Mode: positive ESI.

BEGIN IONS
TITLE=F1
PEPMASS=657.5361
86.0595 88 C4H8NO+
96.0443 86 C5H6NO+
114.0537 463 C5H8NO2+
115.0864 88 C5H11N2O+
131.0819 999 C5H11N2O2+
132.0639 221 C5H10NO3+
157.0601 99 C6H9N2O3+
169.1232 88 C10H17O2+
233.2271 89 C17H29+
353.2060 89 C18H29N2O5+
363.2980 183
381.3090 846 C22H41N2O3+
382.3108 329
383.3126 83
399.3214 341 C22H43N2O4+
400.3220 169
413.2593 102
465.3373 235
577.4547 94 C34H61N2O5+ (loss of C3H12O2)
599.4354 107
599.5128 99
657.5343 331 precursor
END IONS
Best ion formula, uncertain: C37H73N2O7+. A better scan would help confirm this. Eluted at 9.5 min.

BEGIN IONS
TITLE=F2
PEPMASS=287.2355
91.0550 187 C7H7+
105.0702 191 C8H9+
109.1018 233 C8H13+
123.0792 331 C8H11O+
123.1158 194 C9H15+
133.1014 166 C10H13+
135.0812 383 C9H11O+
135.1141 177
139.1094 225
145.1017 228 C11H13+
147.0798 268 C10H11O+
159.1151 232 C12H15+
165.1228 155
187.1481 161 C14H19+
188.1517 180
199.1482 229 C15H19+ (loss of C5H12O)
203.1744 218
213.1663 164 C16H21+ (loss of C4H10O)
269.2207 215
285.2168 563
285.2895 158
287.2338 999 precursor
END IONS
Best ion formula, uncertain: C20H31O+. Eluted at 9.5 min.
Ranked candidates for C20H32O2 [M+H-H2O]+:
  Agatholal, C=C1CCC2C(C)(C=O)CCCC2(C)C1CCC(C)=CCO 0.14
  something else 0.86

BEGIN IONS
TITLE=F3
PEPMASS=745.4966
99.0823 39
109.0988 44
115.0764 67 C6H11O2+
117.0920 41 C6H13O2+
175.1323 49 C9H19O3+
176.9930 75
195.0021 999 C3H9NaO6P+
233.1741 63 C12H25O4+
379.2270 51
389.2453 51
413.2634 47 C19H42O7P+
414.2718 36
447.2849 65
475.2510 36
551.4993 150
552.5025 81
573.4844 41
603.5292 88
629.5225 55
685.4677 72
686.4686 46
745.4927 294 precursor
END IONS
Best ion formula, uncertain: C38H75NaO10P+. Eluted at 9.5 min.

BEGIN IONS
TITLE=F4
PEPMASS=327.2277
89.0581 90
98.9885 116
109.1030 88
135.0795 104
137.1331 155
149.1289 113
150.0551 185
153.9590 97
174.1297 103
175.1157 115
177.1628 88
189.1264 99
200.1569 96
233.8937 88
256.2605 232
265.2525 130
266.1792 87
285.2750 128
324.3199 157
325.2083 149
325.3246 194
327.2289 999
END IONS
Best ion formula, uncertain: C20H32NaO2+. This ion alone may not settle the call. Eluted at 9.5 min.

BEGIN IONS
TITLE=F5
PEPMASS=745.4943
109.1017 32
117.0915 33
137.1341 24
195.0026 999 C3H9NaO6P+
196.0043 52
239.2376 22
357.2164 22
387.2913 30
413.2586 36
447.2856 30
551.4974 155
552.5020 64
553.5078 46
573.4786 65
574.4662 30
603.5233 26
605.5405 74
606.5514 37
629.5197 35
631.5258 26
737.4984 24
745.4988 145 precursor
END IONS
Ion C38H75NaO10P+, likely [M+Na]+ of C38H75O10P; structure open. Class: Glycerophospholipids. Eluted at 9.6 min.

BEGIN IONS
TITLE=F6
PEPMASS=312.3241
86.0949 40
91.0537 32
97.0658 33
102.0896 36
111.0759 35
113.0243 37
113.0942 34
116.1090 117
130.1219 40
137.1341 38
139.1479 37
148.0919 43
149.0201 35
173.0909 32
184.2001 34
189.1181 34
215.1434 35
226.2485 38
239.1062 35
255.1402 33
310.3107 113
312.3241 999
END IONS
Best ion formula, uncertain: C20H42NO+. A better scan would help confirm this. Eluted at 9.6 min.

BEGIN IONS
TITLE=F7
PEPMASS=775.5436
99.0816 194 C6H11O+
115.0748 458 C6H11O2+
117.0897 555 C6H13O2+
157.1213 251 C9H17O2+
175.1336 473 C9H19O3+
186.1259 251
233.1740 357 C12H25O4+
291.2153 191 C15H31O5+
313.1963 185
331.2080 216
371.2396 182
389.2469 999
447.2889 754 C23H44O6P+
448.2900 328
483.3483 178
503.3153 183 C26H48O7P+
505.3320 501
563.3731 443
564.3721 294
679.4557 248 C35H68O10P+ (loss of C7H12)
736.4828 168
737.4946 391
END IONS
Best ion formula, uncertain: C42H80O10P+. A better scan would help confirm this. Eluted at 9.6 min.

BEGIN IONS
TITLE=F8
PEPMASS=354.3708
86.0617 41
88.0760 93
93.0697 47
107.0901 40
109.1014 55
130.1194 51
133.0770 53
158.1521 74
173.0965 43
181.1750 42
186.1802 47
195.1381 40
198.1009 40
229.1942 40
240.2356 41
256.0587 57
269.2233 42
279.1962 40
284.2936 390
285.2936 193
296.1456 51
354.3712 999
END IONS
Best ion formula, uncertain: C23H48NO+. Eluted at 9.9 min.

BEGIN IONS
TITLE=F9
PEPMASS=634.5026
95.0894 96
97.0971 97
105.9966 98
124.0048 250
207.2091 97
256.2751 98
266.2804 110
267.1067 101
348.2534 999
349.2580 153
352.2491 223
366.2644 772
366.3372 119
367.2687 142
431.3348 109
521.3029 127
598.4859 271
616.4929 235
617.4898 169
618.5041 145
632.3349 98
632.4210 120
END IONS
Precursor loses H2O to 616.4929, 2 H2O to 598.4859. Formula candidates: C38H68NO6+ 0.70. The first would be C38H67NO6 as [M+H]+. If C38H68NO6+: assigned ions: 616.4929 C38H66NO5+, 598.4859 C38H64NO4+, 431.3348 C24H47O6+, 366.3372 C23H44NO2+, 366.2644 C21H36NO4+, 352.2491 C20H34NO4+, 348.2534 C21H34NO3+, 207.2091 C15H27+. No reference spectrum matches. Eluted at 10.0 min.

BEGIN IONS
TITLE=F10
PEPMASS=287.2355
107.0863 290 C8H11+
109.1031 243 C8H13+
121.0992 188
123.0787 169 C8H11O+
131.0843 169 C10H11+
133.0976 178
135.1157 175 C10H15+
147.0764 172
151.1117 313 C10H15O+
163.1081 260
171.1163 355 C13H15+
173.0957 172 C12H13O+
173.1327 178 C13H17+
189.1269 191 C13H17O+ (loss of C7H14)
199.1477 360 C15H19+ (loss of C5H12O)
201.1240 252
245.1885 181 C17H25O+ (loss of C3H6)
257.1987 187
267.2183 184
269.2251 299 C20H29+ (loss of H2O)
285.2211 861
287.2354 999 precursor
END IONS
Best ion formula, uncertain: C20H31O+. Eluted at 10.2 min.
Ranked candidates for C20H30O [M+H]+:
  Dextropimarinal, C=CC1(C)C=C2CCC3C(C)(C=O)CCCC3(C)C2CC1 0.07
  Neoabietal, CC(C)=C1C=C2CCC3C(C)(C=O)CCCC3(C)C2CC1 0.06
  something else 0.87

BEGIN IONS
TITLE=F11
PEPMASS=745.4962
99.0816 42 C6H11O+
100.0899 49
109.0990 81
117.0910 68 C6H13O2+
123.1164 40
185.0133 41
193.1995 39
195.0019 999
196.0050 151
231.1909 45
371.2664 40 C19H41NaO3P+
447.2854 39
551.4988 201
552.5057 95
553.5005 64
573.4858 62
574.4871 39
591.4907 43
605.5359 52
664.0229 40
679.4366 52
745.4916 211 precursor
END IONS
Best ion formula, uncertain: C38H75NaO10P+. Eluted at 10.2 min.

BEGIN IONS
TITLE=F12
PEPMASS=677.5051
108.0842 38
117.0905 36 C6H13O2+
128.0300 88 C3H7NNaO3+
128.0672 41 C4H11NNaO2+
145.0600 37
190.9004 38
265.1963 37 C20H25+
306.1668 38
348.2438 40
435.2805 136 C22H40N2NaO5+
436.2965 61
505.3801 45 C26H53N2O7+
537.2867 36
572.4621 36
590.4743 104
591.4747 94
592.4812 55
659.4880 86
660.5060 45
675.4750 42
675.5212 40
677.5051 999 precursor
END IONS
Ion C37H70N2NaO7+, likely [M+Na]+ of C37H70N2O7; structure open. A better scan would help confirm this. Eluted at 10.6 min.
Ranked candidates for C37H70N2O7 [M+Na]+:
  CC(C)CCCCCCCCCCCC(=O)OC(CCCCCCCCCCCC(C)C)CC(=O)NCC(=O)NC(CO)C(=O)O 0.39
  NAGlySer 15:0/17:0, CCCCCCCCCCCCCCC(=O)OC(CCCCCCCC)CCCCCCCC(=O)NCC(=O)NC(CO)C(=O)O 0.06
  CCCC(C)CCCCCCCCCC(CC(=O)NCC(=O)NC(CO)C(=O)O)OC(=O)CCCCCCCCCCCC(C)C 0.04
  something else 0.51

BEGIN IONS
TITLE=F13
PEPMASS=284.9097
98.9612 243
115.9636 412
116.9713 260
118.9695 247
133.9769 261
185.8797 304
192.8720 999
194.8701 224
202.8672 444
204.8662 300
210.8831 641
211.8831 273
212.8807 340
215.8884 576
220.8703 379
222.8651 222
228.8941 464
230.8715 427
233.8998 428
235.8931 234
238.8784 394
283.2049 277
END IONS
Likely inorganic or metal-containing ion. A better scan would help confirm this. Eluted at 10.8 min.

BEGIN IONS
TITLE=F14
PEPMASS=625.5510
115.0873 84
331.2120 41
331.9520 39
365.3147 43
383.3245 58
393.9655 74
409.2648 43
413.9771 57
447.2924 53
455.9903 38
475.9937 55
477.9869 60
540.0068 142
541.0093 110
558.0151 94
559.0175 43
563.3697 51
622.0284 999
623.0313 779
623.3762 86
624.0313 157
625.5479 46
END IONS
The ion is C37H73N2O5+. Some main peaks are unassigned, so the spectrum may be mixed. Eluted at 11.1 min.

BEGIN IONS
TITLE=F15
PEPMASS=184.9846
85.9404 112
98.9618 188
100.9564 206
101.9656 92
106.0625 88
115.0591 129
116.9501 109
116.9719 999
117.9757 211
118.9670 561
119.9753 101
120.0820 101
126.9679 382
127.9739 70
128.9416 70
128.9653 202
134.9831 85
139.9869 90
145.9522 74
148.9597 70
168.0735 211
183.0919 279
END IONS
Likely inorganic or metal-containing ion. Eluted at 11.2 min.

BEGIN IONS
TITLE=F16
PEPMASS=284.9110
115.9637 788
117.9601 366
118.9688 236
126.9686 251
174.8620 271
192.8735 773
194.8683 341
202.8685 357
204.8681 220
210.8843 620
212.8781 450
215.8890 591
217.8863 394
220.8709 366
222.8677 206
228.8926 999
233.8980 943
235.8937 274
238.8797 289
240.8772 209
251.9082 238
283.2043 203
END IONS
Likely inorganic or metal-containing ion. Eluted at 11.3 min.

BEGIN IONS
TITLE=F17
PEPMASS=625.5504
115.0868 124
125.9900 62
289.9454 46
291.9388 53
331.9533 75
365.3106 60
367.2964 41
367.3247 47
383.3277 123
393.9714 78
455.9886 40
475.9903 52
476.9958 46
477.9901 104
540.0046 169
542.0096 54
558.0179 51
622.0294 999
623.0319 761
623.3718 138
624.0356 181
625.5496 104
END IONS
The ion is C37H73N2O5+. Some main peaks are unassigned, so the spectrum may be mixed. Eluted at 11.3 min.

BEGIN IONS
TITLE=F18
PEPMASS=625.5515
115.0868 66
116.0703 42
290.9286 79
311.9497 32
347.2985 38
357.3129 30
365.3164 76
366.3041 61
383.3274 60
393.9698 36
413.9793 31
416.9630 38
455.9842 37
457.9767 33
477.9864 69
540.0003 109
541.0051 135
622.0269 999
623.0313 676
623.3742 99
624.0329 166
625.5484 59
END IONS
The ion is C37H73N2O5+. Some main peaks are unassigned, so the spectrum may be mixed. Eluted at 11.5 min.

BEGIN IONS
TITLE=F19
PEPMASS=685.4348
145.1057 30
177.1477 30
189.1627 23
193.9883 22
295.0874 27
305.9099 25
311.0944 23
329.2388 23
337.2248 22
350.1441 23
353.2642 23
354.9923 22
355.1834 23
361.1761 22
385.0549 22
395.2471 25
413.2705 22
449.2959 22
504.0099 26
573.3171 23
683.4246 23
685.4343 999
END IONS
The ion is C42H63NaO4P+. This ion alone may not settle the call. Eluted at 11.5 min.

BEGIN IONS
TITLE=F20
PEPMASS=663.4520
165.0936 151
291.2226 220
339.1347 131
342.7447 144
371.2396 141 C27H31O+
383.1441 248 C22H24O4P+
385.4763 125
409.2617 201
418.6583 125
439.1996 452 C26H32O4P+
440.2064 151
445.2875 124 C27H42O3P+
447.2961 225
448.3064 139
495.2681 999 C30H40O4P+
496.2675 733
551.3281 571 C34H48O4P+
552.3274 354
563.3821 158
607.3901 576 C38H56O4P+ (loss of C4H8)
661.4431 136
663.4565 244 precursor
END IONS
[M+H]+ of C42H63O4P; best candidate, uncertain: Tris(2,4-di-tert-butylphenyl)phosphate, CC(C)(C)c1ccc(OP(=O)(Oc2ccc(C(C)(C)C)cc2C(C)(C)C)Oc2ccc(C(C)(C)C)cc2C(C)(C)C)c(C(C)(C)C)c1. Class: Organic phosphoric acids and derivatives. Eluted at 11.6 min.
Ranked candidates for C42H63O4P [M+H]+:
  Tris(2,4-di-tert-butylphenyl)phosphate, CC(C)(C)c1ccc(OP(=O)(Oc2ccc(C(C)(C)C)cc2C(C)(C)C)Oc2ccc(C(C)(C)C)cc2C(C)(C)C)c(C(C)(C)C)c1 0.52
  something else 0.48

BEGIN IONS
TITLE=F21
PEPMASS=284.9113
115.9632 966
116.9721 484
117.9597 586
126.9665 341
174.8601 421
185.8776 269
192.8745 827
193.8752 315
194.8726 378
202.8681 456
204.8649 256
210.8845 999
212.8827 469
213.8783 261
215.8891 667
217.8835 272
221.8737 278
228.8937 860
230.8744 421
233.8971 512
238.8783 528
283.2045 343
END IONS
Likely inorganic or metal-containing ion. Eluted at 11.8 min.

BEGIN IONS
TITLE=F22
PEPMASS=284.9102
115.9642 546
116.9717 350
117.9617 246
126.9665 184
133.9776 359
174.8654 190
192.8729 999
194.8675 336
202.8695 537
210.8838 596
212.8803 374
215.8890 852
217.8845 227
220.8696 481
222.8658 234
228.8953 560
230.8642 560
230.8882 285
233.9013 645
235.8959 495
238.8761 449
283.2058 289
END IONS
Likely inorganic or metal-containing ion. Eluted at 11.9 min.

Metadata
Source given for the study: environmental samples
MS platform: maXis
Preparation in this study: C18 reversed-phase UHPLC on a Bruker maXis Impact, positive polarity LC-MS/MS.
Setting: cave
Material: bacterial isolate
Study: Cave Bacteria Metabolic Profiling
Tags: Cave Bacteria
Accession: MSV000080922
